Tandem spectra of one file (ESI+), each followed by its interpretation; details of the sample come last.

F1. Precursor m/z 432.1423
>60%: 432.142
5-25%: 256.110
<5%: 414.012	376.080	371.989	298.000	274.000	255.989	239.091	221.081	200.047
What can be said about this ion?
Tentative composition C19H27ClNO8+. Collision energy 10.
Possible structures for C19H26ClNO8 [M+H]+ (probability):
- 0.11 CC(NC(C)(C)C)C(=O)c1ccc(OC2OC(C(=O)O)C(O)C(O)C2O)c(Cl)c1
- 0.89 something else
Peak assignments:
- 200.047 C9H11ClNO2+
- 221.081 C12H13O4+
- 239.091 C12H15O5+
- 256.110 C13H19ClNO2+
- 376.080 C15H19ClNO8+
- 432.142 C19H27ClNO8+ (precursor)

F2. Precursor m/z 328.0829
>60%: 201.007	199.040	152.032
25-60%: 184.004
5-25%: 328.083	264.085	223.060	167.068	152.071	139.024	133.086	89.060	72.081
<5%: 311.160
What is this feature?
Precursor loses C5H7NO3 to 199.040. Low-mass fragments fit 133.086 C6H13O3+, 89.060 C4H9O2+, 72.081 C4H10N+. Ranked ion formulas (unconfirmed): C12H19NNaO6S+ (score 0.10, explains 90%). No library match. Collision energy 20.

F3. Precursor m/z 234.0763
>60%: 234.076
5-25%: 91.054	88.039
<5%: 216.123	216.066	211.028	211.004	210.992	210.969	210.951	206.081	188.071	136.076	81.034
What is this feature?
Composition C12H12NO4+; not identified further. This scan alone may not settle the call. Collision energy 10.
Peak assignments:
- 81.034 C5H5O+
- 88.039 C3H6NO2+
- 91.054 C7H7+
- 136.076 C8H10NO+
- 188.071 C11H10NO2+
- 206.081 C11H12NO3+
- 216.066 C12H10NO3+
- 234.076 C12H12NO4+ (precursor)

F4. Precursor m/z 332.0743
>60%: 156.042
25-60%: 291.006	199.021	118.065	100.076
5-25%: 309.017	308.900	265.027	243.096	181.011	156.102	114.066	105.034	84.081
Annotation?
[M+Na]+ of C14H15NO7; a weak lead is Indoxyl-beta-glucuronide, O=C(O)C1OC(Oc2c[nH]c3ccccc23)C(O)C(O)C1O or something close to it. Collision energy 30.
Possible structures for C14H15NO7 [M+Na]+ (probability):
- 0.24 Indoxyl-beta-glucuronide, O=C(O)C1OC(Oc2c[nH]c3ccccc23)C(O)C(O)C1O
- 0.12 O=C(OC1=CN=C2C=CC=CC12)C1OC(O)(CO)C(O)C1O
- 0.64 something else
Peak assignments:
- 84.081 C5H10N+
- 100.076 C5H10NO+
- 105.034 C7H5O+
- 118.065 C8H8N+
- 156.042 C8H7NNaO+
- 181.011 C6H6NaO5+
- 199.021 C6H8NaO6+

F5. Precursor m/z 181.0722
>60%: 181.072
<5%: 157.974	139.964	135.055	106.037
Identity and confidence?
Composition C7H9N4O2+; not identified further. This scan alone may not settle the call. Collision energy 10.

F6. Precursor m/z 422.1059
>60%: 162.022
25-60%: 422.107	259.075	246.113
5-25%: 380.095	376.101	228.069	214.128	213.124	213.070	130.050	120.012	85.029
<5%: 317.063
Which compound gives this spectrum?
Precursor loses CH2O2 to 376.101. Ranked ion formulas (unconfirmed): C23H20NO5S+ (score 0.62, explains 90%). Assuming C23H20NO5S+: fragment formulas: 380.095 C21H18NO4S+, 376.101 C22H18NO3S+, 317.063 C20H13O2S+, 259.075 C18H11O2+, 213.070 C17H9+, 162.022 C5H8NO3S+, 130.050 C5H8NO3+, 120.012 C3H6NO2S+, 85.029 C4H5O2+. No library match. Collision energy 25.

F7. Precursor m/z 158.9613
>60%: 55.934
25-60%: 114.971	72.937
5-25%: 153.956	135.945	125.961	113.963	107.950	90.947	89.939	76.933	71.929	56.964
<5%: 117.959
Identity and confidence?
Reads as inorganic or metal-containing ion. Collision energy 30.

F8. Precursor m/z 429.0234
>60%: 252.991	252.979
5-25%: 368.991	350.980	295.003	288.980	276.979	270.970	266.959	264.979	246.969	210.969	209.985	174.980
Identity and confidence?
Reads as inorganic or metal-containing ion. Collision energy 30.

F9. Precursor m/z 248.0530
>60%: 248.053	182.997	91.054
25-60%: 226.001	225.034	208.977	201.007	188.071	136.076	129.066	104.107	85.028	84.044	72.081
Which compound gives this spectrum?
Low-mass fragments fit 136.076 C8H10NO+, 129.066 C5H9N2O2+, 91.054 C7H7+, 85.028 C4H5O2+, 84.044 C4H6NO+. No confident formula. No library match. Collision energy 25.

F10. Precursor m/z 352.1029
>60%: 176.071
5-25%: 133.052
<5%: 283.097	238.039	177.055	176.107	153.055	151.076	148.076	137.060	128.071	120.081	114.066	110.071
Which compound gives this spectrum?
C16H18NO8+; most likely C16H17NO8 as [M+H]+. No structure assigned. Collision energy 40.
Peak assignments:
- 151.076 C9H11O2+
- 176.071 C10H10NO2+

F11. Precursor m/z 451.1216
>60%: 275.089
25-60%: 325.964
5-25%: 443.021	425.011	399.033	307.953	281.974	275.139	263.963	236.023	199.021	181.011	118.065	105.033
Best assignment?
C19H24NaO11+; most likely C19H24O11 as [M+Na]+. No structure assigned. Collision energy 30.
Peak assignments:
- 105.033 C7H5O+
- 181.011 C6H6NaO5+
- 199.021 C6H8NaO6+
- 275.089 C13H16NaO5+

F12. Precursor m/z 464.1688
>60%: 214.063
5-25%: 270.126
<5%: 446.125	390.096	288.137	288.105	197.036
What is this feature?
C21H31KNO8+; most likely C21H31NO8 as [M+K]+. No structure assigned. Likely class: Organooxygen compounds. Another ion of the same compound would help confirm this. Collision energy 30.
Peak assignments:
- 214.063 C11H13KNO+
- 270.126 C15H21KNO+

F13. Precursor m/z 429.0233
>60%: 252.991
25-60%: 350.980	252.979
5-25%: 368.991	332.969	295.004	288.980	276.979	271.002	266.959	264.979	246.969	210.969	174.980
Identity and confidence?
Reads as inorganic or metal-containing ion. This scan alone may not settle the call. Collision energy 25.

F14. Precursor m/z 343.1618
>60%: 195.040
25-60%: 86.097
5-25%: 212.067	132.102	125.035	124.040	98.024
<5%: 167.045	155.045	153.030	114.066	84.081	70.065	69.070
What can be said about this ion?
C14H23N4O6+; most likely C14H22N4O6 as [M+H]+. No structure assigned. Collision energy 40.
Peak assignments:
- 86.097 C5H12N+
- 98.024 C4H4NO2+
- 124.040 C6H6NO2+
- 125.035 C5H5N2O2+
- 132.102 C6H14NO2+
- 155.045 C6H7N2O3+
- 195.040 C8H7N2O4+
- 212.067 C8H10N3O4+

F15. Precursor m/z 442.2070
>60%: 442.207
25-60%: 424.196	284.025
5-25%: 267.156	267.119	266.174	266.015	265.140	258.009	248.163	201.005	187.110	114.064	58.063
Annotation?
Precursor loses H2O to 424.196, C6H8O6 to 266.174. No confident formula. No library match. Collision energy 30.

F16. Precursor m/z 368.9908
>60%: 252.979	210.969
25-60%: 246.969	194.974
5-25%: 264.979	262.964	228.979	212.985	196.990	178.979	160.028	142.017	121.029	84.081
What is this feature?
Reads as iron adduct ion (FeC13H13O9+). Collision energy 40.

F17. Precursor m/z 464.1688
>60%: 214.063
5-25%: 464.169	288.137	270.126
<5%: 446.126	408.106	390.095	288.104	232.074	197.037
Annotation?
C21H31KNO8+; most likely C21H31NO8 as [M+K]+. No structure assigned. Likely class: Organooxygen compounds. Another ion of the same compound would help confirm this. Collision energy 25.
Peak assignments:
- 214.063 C11H13KNO+
- 270.126 C15H21KNO+
- 288.137 C15H23KNO2+
- 390.095 C17H21KNO7+
- 408.106 C17H23KNO8+
- 464.169 C21H31KNO8+ (precursor)

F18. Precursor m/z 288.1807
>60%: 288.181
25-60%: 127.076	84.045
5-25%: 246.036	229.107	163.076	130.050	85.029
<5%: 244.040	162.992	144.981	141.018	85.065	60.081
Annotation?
A weak lead: CAR 7:1;O, C14H25NO5, [M+H]+. Collision energy 20.
Peak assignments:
- 60.081 C3H10N+
- 84.045 C4H6NO+
- 85.029 C4H5O2+
- 85.065 C5H9O+
- 127.076 C7H11O2+
- 130.050 C5H8NO3+
- 141.018 C6H5O4+
- 229.107 C11H17O5+
- 288.181 C14H26NO5+ (precursor)

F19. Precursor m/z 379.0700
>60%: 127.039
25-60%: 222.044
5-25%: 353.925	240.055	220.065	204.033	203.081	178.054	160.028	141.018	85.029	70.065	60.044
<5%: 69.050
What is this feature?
Low-mass fragments fit 141.018 C6H5O4+, 127.039 C6H7O3+, 85.029 C4H5O2+, 70.065 C4H8N+. No confident formula. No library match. Collision energy 40.

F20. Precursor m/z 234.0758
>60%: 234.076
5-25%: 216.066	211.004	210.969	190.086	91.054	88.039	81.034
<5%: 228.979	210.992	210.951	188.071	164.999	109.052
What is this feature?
Composition C12H12NO4+; not identified further. This scan alone may not settle the call. Collision energy 20.
Peak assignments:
- 81.034 C5H5O+
- 88.039 C3H6NO2+
- 91.054 C7H7+
- 109.052 C6H7NO+•
- 188.071 C11H10NO2+
- 190.086 C11H12NO2+
- 216.066 C12H10NO3+
- 234.076 C12H12NO4+ (precursor)

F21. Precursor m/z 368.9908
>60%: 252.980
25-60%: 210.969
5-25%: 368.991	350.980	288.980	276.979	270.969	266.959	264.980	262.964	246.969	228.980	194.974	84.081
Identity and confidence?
Reads as iron adduct ion (FeC13H13O9+). Collision energy 25.

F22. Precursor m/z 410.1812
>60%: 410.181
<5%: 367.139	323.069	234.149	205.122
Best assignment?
Tentative composition C20H28NO8+. Collision energy 10.
Possible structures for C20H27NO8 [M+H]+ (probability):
- 0.18 CCC(=O)C1(c2cccc(OC3OC(C(=O)O)C(O)C(O)C3O)c2)CCNCC1
- 0.82 something else
Peak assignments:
- 234.149 C14H20NO2+
- 367.139 C18H23O8+
- 410.181 C20H28NO8+ (precursor)

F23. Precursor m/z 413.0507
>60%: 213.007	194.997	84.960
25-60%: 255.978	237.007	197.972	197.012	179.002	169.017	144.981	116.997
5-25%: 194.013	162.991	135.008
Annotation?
Reads as calcium adduct ion (CaC14H17N2O10+). Collision energy 50.

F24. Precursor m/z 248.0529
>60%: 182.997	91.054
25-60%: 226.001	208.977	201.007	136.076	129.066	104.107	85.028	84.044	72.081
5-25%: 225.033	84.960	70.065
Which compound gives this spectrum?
Low-mass fragments fit 136.076 C8H10NO+, 129.066 C5H9N2O2+, 91.054 C7H7+, 85.028 C4H5O2+, 84.044 C4H6NO+, 70.065 C4H8N+. No confident formula. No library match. Collision energy 30.

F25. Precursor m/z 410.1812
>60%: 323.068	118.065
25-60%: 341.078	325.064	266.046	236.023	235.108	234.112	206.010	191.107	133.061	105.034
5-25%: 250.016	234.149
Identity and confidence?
Tentative composition C20H28NO8+. This scan alone may not settle the call. Some main peaks are unassigned, so the spectrum may be mixed. Collision energy 30.

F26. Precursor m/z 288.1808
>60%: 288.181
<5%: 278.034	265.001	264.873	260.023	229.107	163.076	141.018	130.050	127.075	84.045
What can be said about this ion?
C14H26NO5+; most likely C14H25NO5 as [M+H]+. No structure assigned. Likely class: Carboxylic acids and derivatives. Collision energy 10.
Possible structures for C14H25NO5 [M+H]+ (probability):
- 0.13 Glu-C9:0, CCCCCCCCC(=O)NC(CCC(=O)O)C(=O)O (in silico)
- 0.05 2-(3-methyloctanoylamino)pentanedioic acid, CCCCCC(C)CC(=O)NC(CCC(=O)O)C(=O)O
- 0.82 something else
Peak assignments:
- 84.045 C4H6NO+
- 127.075 C7H11O2+
- 130.050 C5H8NO3+
- 141.018 C6H5O4+
- 229.107 C11H17O5+
- 288.181 C14H26NO5+ (precursor)

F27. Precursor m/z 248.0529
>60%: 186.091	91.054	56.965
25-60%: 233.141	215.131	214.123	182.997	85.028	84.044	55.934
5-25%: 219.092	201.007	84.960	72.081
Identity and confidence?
Low-mass fragments fit 91.054 C7H7+, 85.028 C4H5O2+, 84.044 C4H6NO+. No confident formula. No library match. Collision energy 50.

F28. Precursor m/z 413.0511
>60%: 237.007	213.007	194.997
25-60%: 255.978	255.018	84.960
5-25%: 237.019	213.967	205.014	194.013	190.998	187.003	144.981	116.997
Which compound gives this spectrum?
Reads as metal adduct ion. Collision energy 40.

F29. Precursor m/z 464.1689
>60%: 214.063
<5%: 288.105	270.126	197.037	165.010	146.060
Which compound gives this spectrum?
C21H31KNO8+; most likely C21H31NO8 as [M+K]+. No structure assigned. Likely class: Organooxygen compounds. Another ion of the same compound would help confirm this. Collision energy 40.
Peak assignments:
- 214.063 C11H13KNO+

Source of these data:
Source given for the study: Homo sapiens
Data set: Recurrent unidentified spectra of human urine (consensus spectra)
